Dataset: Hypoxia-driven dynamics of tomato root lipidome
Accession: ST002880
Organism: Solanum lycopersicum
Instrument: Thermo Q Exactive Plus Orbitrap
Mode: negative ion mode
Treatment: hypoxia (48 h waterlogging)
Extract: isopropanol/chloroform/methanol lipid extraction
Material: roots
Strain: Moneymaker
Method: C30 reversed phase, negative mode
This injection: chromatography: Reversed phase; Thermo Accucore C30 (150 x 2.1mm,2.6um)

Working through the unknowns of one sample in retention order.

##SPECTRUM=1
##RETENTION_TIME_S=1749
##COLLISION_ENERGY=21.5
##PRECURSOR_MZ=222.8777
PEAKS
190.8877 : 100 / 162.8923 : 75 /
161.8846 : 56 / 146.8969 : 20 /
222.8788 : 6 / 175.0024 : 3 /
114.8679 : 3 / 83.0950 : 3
Reads as inorganic or metal-containing ion.

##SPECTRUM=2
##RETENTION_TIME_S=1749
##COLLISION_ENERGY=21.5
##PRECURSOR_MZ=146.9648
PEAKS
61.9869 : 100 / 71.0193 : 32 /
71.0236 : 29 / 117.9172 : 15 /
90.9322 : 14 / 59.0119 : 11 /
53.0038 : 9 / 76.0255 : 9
Reads as inorganic or metal-containing ion.

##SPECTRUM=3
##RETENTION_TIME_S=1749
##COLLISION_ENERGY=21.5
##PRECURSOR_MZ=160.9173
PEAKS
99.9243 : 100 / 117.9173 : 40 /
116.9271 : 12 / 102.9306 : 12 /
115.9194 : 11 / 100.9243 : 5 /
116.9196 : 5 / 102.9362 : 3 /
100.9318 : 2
Reads as inorganic or metal-containing ion. The spectrum may be mixed.
